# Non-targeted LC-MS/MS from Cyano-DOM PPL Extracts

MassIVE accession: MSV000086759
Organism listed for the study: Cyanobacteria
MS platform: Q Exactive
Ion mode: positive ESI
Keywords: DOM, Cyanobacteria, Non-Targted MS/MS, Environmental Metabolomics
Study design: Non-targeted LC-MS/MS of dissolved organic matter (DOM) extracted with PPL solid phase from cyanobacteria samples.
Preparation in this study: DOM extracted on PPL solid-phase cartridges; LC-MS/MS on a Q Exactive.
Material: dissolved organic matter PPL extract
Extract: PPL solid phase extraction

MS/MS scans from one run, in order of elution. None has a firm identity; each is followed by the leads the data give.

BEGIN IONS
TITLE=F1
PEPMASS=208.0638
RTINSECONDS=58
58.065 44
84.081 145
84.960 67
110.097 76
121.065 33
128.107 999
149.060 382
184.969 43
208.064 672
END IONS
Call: Tentative composition C7H14NO4S+. Confidence 0.51.
Peak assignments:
58.065 = C3H8N+
84.081 = C5H10N+
110.097 = C7H12N+
128.107 = C7H14NO+
208.064 = C7H14NO4S+ (precursor)

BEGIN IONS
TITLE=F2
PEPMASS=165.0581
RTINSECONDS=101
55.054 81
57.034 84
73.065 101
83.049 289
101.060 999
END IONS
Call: Ranked ion formulas (unconfirmed): C6H13O3S+, score 0.87. The first would be C6H12O3S as [M+H]+. Under C6H13O3S+: fragments: 101.060 C5H9O2+, 83.049 C5H7O+, 73.065 C4H9O+, 57.034 C3H5O+, 55.054 C4H7+. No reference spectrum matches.

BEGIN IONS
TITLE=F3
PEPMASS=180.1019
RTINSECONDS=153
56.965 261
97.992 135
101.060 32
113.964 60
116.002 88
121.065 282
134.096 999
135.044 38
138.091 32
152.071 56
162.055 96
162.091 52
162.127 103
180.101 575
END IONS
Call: Tentatively N-Methylphenylalanine, CNC(Cc1ccccc1)C(=O)O (C10H13NO2, [M+H]+). Confidence 0.56.
Structure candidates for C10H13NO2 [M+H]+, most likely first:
N-Methylphenylalanine, CNC(Cc1ccccc1)C(=O)O, p=56%
none of these, p=44%
Peak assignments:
121.065 = C8H9O+
134.096 = C9H12N+
152.071 = C8H10NO2+
162.091 = C10H12NO+
180.101 = C10H14NO2+ (precursor)

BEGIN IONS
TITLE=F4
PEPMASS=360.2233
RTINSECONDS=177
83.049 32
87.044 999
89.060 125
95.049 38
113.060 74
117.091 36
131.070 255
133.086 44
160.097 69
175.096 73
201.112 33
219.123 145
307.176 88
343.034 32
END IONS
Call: Tentative composition C14H34NO9+. Another ion of the same compound would help confirm this. Confidence 0.75.
Peak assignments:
87.044 = C4H7O2+
89.060 = C4H9O2+
113.060 = C6H9O2+
131.070 = C6H11O3+
133.086 = C6H13O3+
160.097 = C7H14NO3+
175.096 = C8H15O4+
307.176 = C14H27O7+

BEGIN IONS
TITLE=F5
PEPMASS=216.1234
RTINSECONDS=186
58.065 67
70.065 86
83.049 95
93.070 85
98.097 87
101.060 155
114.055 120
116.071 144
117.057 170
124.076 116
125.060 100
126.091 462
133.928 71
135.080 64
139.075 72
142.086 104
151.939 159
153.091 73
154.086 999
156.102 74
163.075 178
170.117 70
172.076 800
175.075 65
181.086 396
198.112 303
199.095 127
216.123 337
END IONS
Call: Ion C10H18NO4+, likely [M+H]+ of C10H17NO4; structure open. Confidence 0.83.
Peak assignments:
58.065 = C3H8N+
70.065 = C4H8N+
83.049 = C5H7O+
93.070 = C7H9+
98.097 = C6H12N+
101.060 = C5H9O2+
114.055 = C5H8NO2+
116.071 = C5H10NO2+
117.057 = C8H7N+•
124.076 = C7H10NO+
125.060 = C7H9O2+
126.091 = C7H12NO+
135.080 = C9H11O+
139.075 = C8H11O2+
142.086 = C7H12NO2+
153.091 = C9H13O2+
154.086 = C8H12NO2+
156.102 = C8H14NO2+
163.075 = C10H11O2+
170.117 = C9H16NO2+
181.086 = C10H13O3+
198.112 = C10H16NO3+
216.123 = C10H18NO4+ (precursor)

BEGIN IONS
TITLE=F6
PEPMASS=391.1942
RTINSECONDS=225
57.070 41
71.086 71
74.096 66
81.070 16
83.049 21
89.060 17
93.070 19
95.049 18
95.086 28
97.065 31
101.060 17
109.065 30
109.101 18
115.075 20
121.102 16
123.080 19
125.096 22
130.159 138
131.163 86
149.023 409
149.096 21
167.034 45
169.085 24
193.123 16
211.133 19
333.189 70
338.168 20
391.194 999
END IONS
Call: Ion C16H32NaO9+, likely [M+Na]+ of C16H32O9; structure open. Another ion of the same compound would help confirm this. Confidence 0.76.
Peak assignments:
57.070 = C4H9+
71.086 = C5H11+
83.049 = C5H7O+
89.060 = C4H9O2+
93.070 = C7H9+
95.049 = C6H7O+
95.086 = C7H11+
97.065 = C6H9O+
101.060 = C5H9O2+
109.065 = C7H9O+
109.101 = C8H13+
115.075 = C6H11O2+
123.080 = C8H11O+
125.096 = C8H13O+
149.023 = C8H5O3+
149.096 = C10H13O+
167.034 = C8H7O4+
169.085 = C9H13O3+
211.133 = C12H19O3+
333.189 = C14H30NaO7+
391.194 = C16H32NaO9+ (precursor)

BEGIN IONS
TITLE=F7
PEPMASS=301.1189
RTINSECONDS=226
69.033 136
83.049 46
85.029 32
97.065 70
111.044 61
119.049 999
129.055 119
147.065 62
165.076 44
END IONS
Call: Ion C16H17N2O4+, likely [M+H]+ of C16H16N2O4; structure open. Confidence 0.79.
Peak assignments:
69.033 = C4H5O+
83.049 = C5H7O+
97.065 = C6H9O+
111.044 = C6H7O2+
119.049 = C8H7O+
129.055 = C6H9O3+
147.065 = C6H11O4+

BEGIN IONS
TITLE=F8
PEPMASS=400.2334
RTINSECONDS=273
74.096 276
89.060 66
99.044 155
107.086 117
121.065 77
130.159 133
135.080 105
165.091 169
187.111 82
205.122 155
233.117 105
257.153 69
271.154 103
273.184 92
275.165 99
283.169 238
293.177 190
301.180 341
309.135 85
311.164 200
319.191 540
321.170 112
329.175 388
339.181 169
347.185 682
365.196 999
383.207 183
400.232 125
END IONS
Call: Composition C20H34NO7+; not identified further. A better scan would help confirm this. Confidence 0.93.
Peak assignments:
89.060 = C4H9O2+
99.044 = C5H7O2+
107.086 = C8H11+
121.065 = C8H9O+
135.080 = C9H11O+
165.091 = C10H13O2+
187.111 = C13H15O+
205.122 = C13H17O2+
257.153 = C17H21O2+
271.154 = C14H23O5+
273.184 = C18H25O2+
275.165 = C17H23O3+
283.169 = C19H23O2+
293.177 = C17H25O4+
301.180 = C19H25O3+
311.164 = C20H23O3+
319.191 = C19H27O4+
321.170 = C18H25O5+
329.175 = C20H25O4+
339.181 = C18H27O6+
347.185 = C20H27O5+
365.196 = C20H29O6+
383.207 = C20H31O7+
400.232 = C20H34NO7+ (precursor)

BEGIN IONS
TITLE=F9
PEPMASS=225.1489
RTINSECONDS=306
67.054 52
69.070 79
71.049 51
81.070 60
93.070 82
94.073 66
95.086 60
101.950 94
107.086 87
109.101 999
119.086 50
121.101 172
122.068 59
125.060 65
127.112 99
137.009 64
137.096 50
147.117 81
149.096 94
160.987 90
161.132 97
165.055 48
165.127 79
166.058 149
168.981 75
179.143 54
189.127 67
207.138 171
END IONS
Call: Ion C13H21O3+, likely [M+H]+ of C13H20O3; structure open. Confidence 0.85.
Peak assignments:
67.054 = C5H7+
69.070 = C5H9+
71.049 = C4H7O+
81.070 = C6H9+
93.070 = C7H9+
95.086 = C7H11+
107.086 = C8H11+
109.101 = C8H13+
119.086 = C9H11+
121.101 = C9H13+
125.060 = C7H9O2+
127.112 = C8H15O+
137.096 = C9H13O+
147.117 = C11H15+
149.096 = C10H13O+
161.132 = C12H17+
165.127 = C11H17O+
179.143 = C12H19O+
189.127 = C13H17O+
207.138 = C13H19O2+

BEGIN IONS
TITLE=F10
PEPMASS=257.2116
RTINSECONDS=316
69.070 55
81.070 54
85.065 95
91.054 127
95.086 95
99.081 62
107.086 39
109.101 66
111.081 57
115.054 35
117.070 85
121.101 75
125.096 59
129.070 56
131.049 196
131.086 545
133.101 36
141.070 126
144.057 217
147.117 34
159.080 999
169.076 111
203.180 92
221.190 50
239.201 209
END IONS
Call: Composition C15H29O3+; not identified further. Some main peaks are unassigned, so the spectrum may be mixed.

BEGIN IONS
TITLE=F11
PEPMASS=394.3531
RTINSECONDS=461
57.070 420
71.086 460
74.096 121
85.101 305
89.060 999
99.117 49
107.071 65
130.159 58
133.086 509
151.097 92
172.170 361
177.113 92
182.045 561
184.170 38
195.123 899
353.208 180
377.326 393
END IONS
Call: Composition C21H48NO5+; not identified further. A better scan would help confirm this. Confidence 0.94.
Peak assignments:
57.070 = C4H9+
71.086 = C5H11+
85.101 = C6H13+
99.117 = C7H15+
107.071 = C4H11O3+
151.097 = C6H15O4+
172.170 = C10H22NO+
195.123 = C8H19O5+
377.326 = C21H45O5+
